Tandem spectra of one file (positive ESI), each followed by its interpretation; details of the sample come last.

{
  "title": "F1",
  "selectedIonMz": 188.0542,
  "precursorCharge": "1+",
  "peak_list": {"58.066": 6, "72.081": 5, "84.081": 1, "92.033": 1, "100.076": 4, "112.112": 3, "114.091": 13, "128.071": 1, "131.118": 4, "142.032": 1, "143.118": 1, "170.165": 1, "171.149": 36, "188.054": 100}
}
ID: Ion formula probably C7H10NO5+. This spectrum alone may not be enough to confirm it. Elutes at 1.6 min.

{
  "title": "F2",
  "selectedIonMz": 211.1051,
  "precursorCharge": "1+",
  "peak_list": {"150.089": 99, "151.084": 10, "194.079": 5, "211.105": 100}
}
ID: Likely formula C8H16N2O3 ([M+Na]+, ion C8H16N2NaO3+). (p = 0.79). Elutes at 1.1 min.
Peaks:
  150.089 = C7H13NNaO+ (loss of CH3NO2)
  151.084 = C6H12N2NaO+ (loss of C2H4O2)
  194.079 = C8H13NNaO3+ (loss of NH3)
  211.105 = C8H16N2NaO3+ precursor

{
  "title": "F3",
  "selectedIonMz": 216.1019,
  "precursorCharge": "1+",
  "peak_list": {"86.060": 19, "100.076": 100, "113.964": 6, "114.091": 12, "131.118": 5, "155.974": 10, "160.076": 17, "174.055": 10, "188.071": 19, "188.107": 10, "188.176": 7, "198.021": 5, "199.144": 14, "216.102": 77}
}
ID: Ion formula probably C13H14NO2+. (p = 0.87). Elutes at 1.3 min.
Peaks:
  86.060 = C4H8NO+
  100.076 = C5H10NO+
  160.076 = C10H10NO+ (loss of C3H4O)
  174.055 = C10H8NO2+ (loss of C3H6)
  188.071 = C11H10NO2+ (loss of C2H4)
  188.107 = C12H14NO+ (loss of CO)
  216.102 = C13H14NO2+ precursor

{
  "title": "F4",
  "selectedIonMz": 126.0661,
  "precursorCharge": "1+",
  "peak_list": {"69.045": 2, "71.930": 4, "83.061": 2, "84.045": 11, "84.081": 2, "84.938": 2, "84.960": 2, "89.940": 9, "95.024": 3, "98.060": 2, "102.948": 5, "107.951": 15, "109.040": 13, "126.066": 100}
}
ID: Likely formula C5H7N3O ([M+H]+, ion C5H8N3O+). Elutes at 1.3 min.

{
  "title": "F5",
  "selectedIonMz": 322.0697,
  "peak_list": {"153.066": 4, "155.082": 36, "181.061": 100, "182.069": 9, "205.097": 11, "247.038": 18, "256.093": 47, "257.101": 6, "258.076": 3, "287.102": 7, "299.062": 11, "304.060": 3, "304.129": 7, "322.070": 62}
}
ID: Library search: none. Candidate ion formulas, none certain: C10H16N3O7S+ (73% of fragment height). The first would be C10H15N3O7S as [M+H]+. If C10H16N3O7S+: assigned ions: 256.093 C10H14N3O5+, 247.038 C8H11N2O5S+, 181.061 C8H9N2O3+, 155.082 C7H11N2O2+. Neutral losses: C2H5NO2 to 247.038. Elutes at 1.3 min.

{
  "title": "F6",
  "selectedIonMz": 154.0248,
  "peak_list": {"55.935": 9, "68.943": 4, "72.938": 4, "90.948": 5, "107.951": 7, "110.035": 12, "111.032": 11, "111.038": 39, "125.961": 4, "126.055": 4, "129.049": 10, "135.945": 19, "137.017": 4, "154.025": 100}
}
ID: Ion formula probably C5H4N3O3+. This spectrum alone may not be enough to confirm it. Elutes at 1.6 min.

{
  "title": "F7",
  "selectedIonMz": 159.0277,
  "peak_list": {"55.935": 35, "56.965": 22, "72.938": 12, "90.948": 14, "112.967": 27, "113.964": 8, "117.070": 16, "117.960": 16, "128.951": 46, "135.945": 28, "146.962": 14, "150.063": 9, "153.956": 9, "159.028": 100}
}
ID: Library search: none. Formula: undetermined. Elutes at 1.4 min.

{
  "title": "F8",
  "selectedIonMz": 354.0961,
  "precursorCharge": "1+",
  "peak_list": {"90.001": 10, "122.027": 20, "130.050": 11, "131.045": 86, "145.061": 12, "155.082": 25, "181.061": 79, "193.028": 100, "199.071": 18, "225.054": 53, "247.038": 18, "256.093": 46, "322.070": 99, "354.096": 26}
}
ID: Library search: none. Candidate ion formulas, none certain: C11H20N3O8S+ (100% of fragment height). The first would be C11H19N3O8S as [M+H]+. If C11H20N3O8S+: fragments: 322.070 C10H16N3O7S+, 256.093 C10H14N3O5+, 247.038 C8H11N2O5S+, 225.054 C6H13N2O5S+, 199.071 C8H11N2O4+, 193.028 C5H9N2O4S+, 181.061 C8H9N2O3+, 155.082 C7H11N2O2+, 145.061 C5H9N2O3+, 131.045 C4H7N2O3+, 130.050 C5H8NO3+, 122.027 C3H8NO2S+, 90.001 C2H4NOS+. Neutral losses: CH4O to 322.070, C5H7NO3 to 225.054. Elutes at 1.2 min.

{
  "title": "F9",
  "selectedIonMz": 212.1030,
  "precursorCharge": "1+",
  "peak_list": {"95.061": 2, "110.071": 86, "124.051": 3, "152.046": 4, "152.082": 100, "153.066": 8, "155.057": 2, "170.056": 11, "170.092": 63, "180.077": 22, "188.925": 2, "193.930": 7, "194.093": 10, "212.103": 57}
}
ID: [M+H]+ of C9H13N3O3, probably methyl (2S)-2-acetamido-3-(1H-imidazol-5-yl)propanoate, COC(=O)C(Cc1cnc[nH]1)NC(C)=O. Likely class: Carboxylic acids and derivatives. (p = 0.72). Elutes at 1.5 min.
Structure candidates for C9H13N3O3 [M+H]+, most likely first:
  methyl (2S)-2-acetamido-3-(1H-imidazol-5-yl)propanoate, COC(=O)C(Cc1cnc[nH]1)NC(C)=O: 72%
  other: 28%
Peaks:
  110.071 = C5H8N3+ histidine immonium
  152.082 = C7H10N3O+ (loss of C2H4O2)
  153.066 = C7H9N2O2+ (loss of C2H5NO)
  170.056 = C6H8N3O3+ (loss of C3H6)
  170.092 = C7H12N3O2+ (loss of C2H2O)
  180.077 = C8H10N3O2+ (loss of CH4O)
  194.093 = C9H12N3O2+ (loss of H2O)
  212.103 = C9H14N3O3+ precursor

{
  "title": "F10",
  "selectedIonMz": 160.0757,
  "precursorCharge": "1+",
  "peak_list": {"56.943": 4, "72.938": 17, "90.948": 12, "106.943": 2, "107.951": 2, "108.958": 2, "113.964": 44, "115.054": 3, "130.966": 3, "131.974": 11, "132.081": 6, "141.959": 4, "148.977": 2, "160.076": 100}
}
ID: Ion formula probably C10H10NO+. Possibly formed in the source. Elutes at 1.3 min.

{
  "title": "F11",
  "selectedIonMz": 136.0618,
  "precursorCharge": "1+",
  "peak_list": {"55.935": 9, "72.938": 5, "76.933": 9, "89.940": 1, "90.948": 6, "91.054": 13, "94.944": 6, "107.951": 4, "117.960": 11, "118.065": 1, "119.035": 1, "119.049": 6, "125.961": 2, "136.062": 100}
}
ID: Ion formula probably C5H6N5+. This spectrum alone may not be enough to confirm it. Elutes at 1.0 min.

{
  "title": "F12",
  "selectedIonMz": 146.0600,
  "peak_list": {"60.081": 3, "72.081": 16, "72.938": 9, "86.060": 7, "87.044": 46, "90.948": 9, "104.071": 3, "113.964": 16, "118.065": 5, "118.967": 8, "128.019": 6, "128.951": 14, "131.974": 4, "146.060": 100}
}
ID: Ion formula probably C9H8NO+. Elutes at 1.0 min.

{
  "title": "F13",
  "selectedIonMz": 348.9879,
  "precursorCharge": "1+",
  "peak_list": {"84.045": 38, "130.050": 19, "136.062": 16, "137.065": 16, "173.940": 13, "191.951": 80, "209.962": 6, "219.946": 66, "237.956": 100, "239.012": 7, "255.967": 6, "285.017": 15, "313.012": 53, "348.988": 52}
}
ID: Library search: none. Formula: undetermined. Neutral losses: HCl to 313.012, C5H7NO3 to 219.946. By mass alone: 136.062 C5H6N5+, 130.050 C5H8NO3+, 84.045 C4H6NO+. Elutes at 1.4 min.

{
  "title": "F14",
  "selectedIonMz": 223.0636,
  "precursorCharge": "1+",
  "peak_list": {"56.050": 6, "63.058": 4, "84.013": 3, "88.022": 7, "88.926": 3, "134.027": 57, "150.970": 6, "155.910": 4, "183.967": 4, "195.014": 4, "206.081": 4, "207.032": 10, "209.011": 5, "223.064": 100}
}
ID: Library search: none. Formula: undetermined. By mass alone: 56.050 C3H6N+. Elutes at 1.6 min.

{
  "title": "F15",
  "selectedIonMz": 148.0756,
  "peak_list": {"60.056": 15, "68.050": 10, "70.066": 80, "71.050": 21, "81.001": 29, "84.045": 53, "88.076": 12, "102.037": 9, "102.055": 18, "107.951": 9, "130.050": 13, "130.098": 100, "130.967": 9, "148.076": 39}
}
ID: Likely formula C9H9NO ([M+H]+, ion C9H10NO+). Elutes at 1.0 min.

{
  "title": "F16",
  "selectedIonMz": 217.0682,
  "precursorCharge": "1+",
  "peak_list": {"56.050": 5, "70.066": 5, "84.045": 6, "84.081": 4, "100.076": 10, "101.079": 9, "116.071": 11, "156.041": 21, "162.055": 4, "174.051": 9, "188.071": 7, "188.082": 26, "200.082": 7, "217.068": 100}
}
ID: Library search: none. Formula: undetermined. By mass alone: 84.045 C4H6NO+, 70.066 C4H8N+. Elutes at 1.4 min.

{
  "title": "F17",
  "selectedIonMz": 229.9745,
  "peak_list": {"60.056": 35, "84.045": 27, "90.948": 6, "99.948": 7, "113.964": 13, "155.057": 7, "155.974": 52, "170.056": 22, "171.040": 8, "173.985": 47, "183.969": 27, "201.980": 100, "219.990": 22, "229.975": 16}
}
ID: Likely inorganic or metal-containing ion. (p = 0.80). Elutes at 1.5 min.

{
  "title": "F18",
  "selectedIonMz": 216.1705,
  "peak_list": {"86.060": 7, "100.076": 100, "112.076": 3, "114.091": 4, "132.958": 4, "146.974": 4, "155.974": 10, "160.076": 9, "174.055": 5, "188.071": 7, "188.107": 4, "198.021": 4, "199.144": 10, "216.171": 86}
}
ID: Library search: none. Candidate ion formulas, none certain: C10H22N3O2+ (47% of fragment height). The first would be C10H21N3O2 as [M+H]+. If C10H22N3O2+: main product ions: 199.144 C10H19N2O2+, 100.076 C5H10NO+, 86.060 C4H8NO+. Elutes at 1.3 min.

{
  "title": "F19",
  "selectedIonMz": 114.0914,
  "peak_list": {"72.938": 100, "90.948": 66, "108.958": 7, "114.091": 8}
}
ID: Ion formula probably C6H12NO+. Possibly formed in the source. Some main peaks are unassigned, so the spectrum may be mixed. Elutes at 1.6 min.

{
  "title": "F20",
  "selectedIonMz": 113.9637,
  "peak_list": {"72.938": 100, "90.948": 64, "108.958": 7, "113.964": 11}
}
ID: Likely iron adduct ion: FeC2H4NO+. (p = 0.97). Elutes at 1.4 min.

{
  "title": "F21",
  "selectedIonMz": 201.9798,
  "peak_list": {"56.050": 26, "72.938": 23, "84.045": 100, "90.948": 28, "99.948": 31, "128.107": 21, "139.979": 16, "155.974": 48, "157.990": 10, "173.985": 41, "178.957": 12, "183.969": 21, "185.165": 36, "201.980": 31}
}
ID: Likely inorganic or metal-containing ion. (p = 0.80). Elutes at 1.5 min.

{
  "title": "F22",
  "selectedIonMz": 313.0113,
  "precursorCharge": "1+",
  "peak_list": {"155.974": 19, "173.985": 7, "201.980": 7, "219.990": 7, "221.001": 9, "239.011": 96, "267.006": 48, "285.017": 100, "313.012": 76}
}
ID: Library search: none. Formula: undetermined. Neutral losses: CO to 285.017, CH2O2 to 267.006, C2H2O3 to 239.011. Elutes at 1.4 min.

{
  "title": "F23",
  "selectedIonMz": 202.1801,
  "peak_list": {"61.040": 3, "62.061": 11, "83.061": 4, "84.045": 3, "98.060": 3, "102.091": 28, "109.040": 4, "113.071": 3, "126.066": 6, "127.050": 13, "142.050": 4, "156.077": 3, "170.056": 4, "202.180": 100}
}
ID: [M+H]+ of C11H23NO2, probably 4-Hydroxy-1-(2-hydroxyethyl)-2,2,6,6-tetramethylpiperidine, CC1(C)CC(O)CC(C)(C)N1CCO. (p = 0.82). Elutes at 1.6 min.
Structure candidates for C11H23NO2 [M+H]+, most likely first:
  4-Hydroxy-1-(2-hydroxyethyl)-2,2,6,6-tetramethylpiperidine, CC1(C)CC(O)CC(C)(C)N1CCO: 82%
  other: 18%
Peaks:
  62.061 = C2H8NO+
  84.045 = C4H6NO+
  98.060 = C5H8NO+
  102.091 = C5H12NO+
  202.180 = C11H24NO2+ precursor

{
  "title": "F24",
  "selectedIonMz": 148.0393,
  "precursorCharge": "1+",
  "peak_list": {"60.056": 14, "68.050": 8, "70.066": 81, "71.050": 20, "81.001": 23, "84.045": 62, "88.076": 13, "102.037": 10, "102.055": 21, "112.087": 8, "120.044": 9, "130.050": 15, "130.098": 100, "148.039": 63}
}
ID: Ion formula probably C8H6NO2+. Some main peaks are unassigned, so the spectrum may be mixed. Elutes at 1.0 min.

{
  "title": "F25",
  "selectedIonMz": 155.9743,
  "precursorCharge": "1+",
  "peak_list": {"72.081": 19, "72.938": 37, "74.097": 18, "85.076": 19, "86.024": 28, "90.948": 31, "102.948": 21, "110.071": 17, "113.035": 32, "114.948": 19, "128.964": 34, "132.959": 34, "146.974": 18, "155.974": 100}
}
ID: Likely inorganic or metal-containing ion. (p = 0.65). Elutes at 1.4 min.

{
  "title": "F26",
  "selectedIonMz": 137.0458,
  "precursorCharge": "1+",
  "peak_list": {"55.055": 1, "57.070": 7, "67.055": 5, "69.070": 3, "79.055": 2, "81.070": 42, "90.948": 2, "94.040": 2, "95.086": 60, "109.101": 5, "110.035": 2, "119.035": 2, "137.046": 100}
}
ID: Composition C5H5N4O+; not identified further. Elutes at 1.5 min.

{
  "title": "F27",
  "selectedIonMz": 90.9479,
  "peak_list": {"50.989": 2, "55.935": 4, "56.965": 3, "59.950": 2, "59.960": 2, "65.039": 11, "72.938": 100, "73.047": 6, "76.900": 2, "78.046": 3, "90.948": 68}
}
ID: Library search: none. Formula: undetermined. Neutral losses: H2O to 72.938. Elutes at 1.3 min.

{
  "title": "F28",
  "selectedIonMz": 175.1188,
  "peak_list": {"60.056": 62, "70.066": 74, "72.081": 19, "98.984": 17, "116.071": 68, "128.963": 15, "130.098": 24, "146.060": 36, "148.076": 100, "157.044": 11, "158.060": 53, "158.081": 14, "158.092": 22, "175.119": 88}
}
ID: Composition C6H15N4O2+; not identified further. Likely class: Carboxylic acids and derivatives. (p = 1.00). Elutes at 1.2 min.
Peaks:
  70.066 = C4H8N+
  72.081 = C4H10N+
  116.071 = C5H10NO2+ (loss of CH5N3)
  130.098 = C5H12N3O+ (loss of CH3NO)
  158.092 = C6H12N3O2+ (loss of NH3)
  175.119 = C6H15N4O2+ precursor

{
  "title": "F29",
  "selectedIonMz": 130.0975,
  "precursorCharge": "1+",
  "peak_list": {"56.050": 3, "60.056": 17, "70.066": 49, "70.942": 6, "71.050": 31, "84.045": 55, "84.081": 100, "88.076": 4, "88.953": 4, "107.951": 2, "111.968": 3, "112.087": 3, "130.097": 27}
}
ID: Composition C5H12N3O+; not identified further. (p = 0.98). Elutes at 1.0 min.
Structure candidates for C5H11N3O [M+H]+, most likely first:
  4-guanidinobutanal, N=C(N)NCCCC=O: 24%
  2-hydroxypyrrolidine-1-carboximidamide, N=C(N)N1CCCC1O: 4%
  other: 72%
Peaks:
  70.066 = C4H8N+ (loss of CH4N2O)
  71.050 = C4H7O+ (loss of CH5N3)
  84.045 = C4H6NO+ (loss of CH6N2)
  130.097 = C5H12N3O+ precursor

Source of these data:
Species: Caenorhabditis elegans
Acquired on: Q Exactive HF
Material: worm body (endo-metabolome)
Genotype: wild type
Strain: N2 (wild type)
Method: positive mode, MS2 top10
Title: Serotonin biosynthesis and metabolism in C. elegans
